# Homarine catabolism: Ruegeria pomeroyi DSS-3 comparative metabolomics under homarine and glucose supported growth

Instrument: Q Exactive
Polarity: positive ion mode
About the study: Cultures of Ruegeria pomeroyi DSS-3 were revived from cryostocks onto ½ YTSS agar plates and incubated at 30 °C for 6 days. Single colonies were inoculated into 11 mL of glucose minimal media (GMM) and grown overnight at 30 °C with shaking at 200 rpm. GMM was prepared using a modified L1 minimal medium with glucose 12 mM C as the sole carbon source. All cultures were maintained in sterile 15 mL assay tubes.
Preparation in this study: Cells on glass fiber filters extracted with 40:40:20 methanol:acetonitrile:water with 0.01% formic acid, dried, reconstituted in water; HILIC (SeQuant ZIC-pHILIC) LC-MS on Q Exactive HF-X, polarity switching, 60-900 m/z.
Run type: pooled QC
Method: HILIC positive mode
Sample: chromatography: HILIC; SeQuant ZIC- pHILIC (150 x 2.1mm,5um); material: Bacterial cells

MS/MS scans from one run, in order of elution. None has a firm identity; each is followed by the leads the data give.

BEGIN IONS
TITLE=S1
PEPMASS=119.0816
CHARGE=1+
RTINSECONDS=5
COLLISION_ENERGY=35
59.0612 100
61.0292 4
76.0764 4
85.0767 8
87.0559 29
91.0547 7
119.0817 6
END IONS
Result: Ion formula probably C4H11N2O2+. Confidence 0.83.
Peaks:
- 119.0817: precursor
- 87.0559: C3H7N2O+
- 61.0292: C2H5O2+
- 59.0612: C2H7N2+

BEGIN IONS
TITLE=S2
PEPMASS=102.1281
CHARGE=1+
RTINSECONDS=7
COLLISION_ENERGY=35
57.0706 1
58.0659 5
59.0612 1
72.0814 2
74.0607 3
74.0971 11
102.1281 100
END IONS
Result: Likely Triethylamine, CCN(CC)CC (C6H15N, [M+H]+). Class: Organonitrogen compounds. Confidence 0.75.
Ranked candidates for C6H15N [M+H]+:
- Triethylamine, CCN(CC)CC: 0.75
- none of these: 0.25
Peaks:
- 102.1281: precursor
- 74.0971: C4H12N+
- 72.0814: C4H10N+
- 58.0659: C3H8N+
- 57.0706: C4H9+

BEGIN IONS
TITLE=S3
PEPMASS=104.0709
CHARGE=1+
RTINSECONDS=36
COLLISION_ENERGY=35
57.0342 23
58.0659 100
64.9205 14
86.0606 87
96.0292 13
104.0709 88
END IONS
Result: [M+H]+ of C4H9NO2; a weak lead is 3-aminoisobutanoic acid, CC(CN)C(=O)O or something close to it. Confidence 0.57.
Ranked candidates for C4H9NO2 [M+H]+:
- 3-aminoisobutanoic acid, CC(CN)C(=O)O: 0.35
- none of these: 0.65
Peaks:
- 104.0709: precursor
- 86.0606: C4H8NO+
- 58.0659: C3H8N+
- 57.0342: C3H5O+

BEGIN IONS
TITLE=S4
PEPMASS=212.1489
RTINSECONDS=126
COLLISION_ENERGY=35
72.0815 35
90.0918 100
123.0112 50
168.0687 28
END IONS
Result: Ion formula probably C8H22NO5+. Confidence 0.52. The spectrum may be mixed.
Peaks:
- 90.0918: C4H12NO+
- 72.0815: C4H10N+

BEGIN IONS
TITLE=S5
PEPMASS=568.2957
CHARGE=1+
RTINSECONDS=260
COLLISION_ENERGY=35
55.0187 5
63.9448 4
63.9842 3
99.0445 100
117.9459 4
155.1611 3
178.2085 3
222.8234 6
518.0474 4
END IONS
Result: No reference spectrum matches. Candidate ion formulas, none certain: C25H46NO13+ 0.42. Fragments with one fitting formula: 99.0445 C5H7O2+.

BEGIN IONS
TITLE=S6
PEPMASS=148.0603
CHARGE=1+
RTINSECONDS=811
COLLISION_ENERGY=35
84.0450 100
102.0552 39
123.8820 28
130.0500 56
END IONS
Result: [M+H]+ of C5H9NO4; probably glutamic acid, NC(CCC(=O)O)C(=O)O or a near isomer. Class: Carboxylic acids and derivatives. Confidence 0.74.
Ranked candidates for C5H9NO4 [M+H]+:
- glutamic acid, NC(CCC(=O)O)C(=O)O: 0.46
- none of these: 0.54
Peaks:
- 130.0500: C5H8NO3+
- 102.0552: C4H8NO2+
- 84.0450: C4H6NO+

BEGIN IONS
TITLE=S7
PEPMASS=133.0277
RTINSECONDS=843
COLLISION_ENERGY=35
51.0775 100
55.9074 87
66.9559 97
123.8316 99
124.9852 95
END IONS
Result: Likely inorganic or metal-containing ion. Confidence 0.65.

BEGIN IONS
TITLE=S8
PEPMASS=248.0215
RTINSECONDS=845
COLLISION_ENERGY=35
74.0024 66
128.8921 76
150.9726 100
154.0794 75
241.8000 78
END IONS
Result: Likely inorganic or metal-containing ion. Confidence 0.65.

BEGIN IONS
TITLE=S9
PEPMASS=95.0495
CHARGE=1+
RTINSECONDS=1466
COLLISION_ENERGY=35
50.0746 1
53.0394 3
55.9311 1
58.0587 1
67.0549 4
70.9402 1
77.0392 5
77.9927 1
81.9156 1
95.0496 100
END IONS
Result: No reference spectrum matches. Formula: undetermined. Losses from the precursor: H2O to 77.0392, CO to 67.0549, C2H2O to 53.0394. Fragments with one fitting formula: 77.0392 C6H5+.

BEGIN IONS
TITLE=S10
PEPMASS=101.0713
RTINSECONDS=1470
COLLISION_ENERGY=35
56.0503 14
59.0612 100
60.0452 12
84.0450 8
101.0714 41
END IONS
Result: Ion C4H9N2O+, likely [M+H]+ of C4H8N2O; structure open. Confidence 0.80.
Ranked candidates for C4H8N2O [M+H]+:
- N-(1-aminoethylidene)acetamide, CC(=O)N=C(C)N: 0.20
- N-(methyliminomethyl)acetamide, CN=CNC(C)=O: 0.05
- none of these: 0.75
Peaks:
- 101.0714: precursor
- 84.0450: C4H6NO+
- 60.0452: C2H6NO+
- 59.0612: C2H7N2+
- 56.0503: C3H6N+

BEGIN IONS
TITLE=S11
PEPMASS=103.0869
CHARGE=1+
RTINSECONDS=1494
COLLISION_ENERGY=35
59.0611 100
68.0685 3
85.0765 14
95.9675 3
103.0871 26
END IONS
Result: Ion formula probably C4H11N2O+. Confidence 0.68.
Peaks:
- 103.0871: precursor
- 85.0765: C4H9N2+
- 59.0611: C2H7N2+
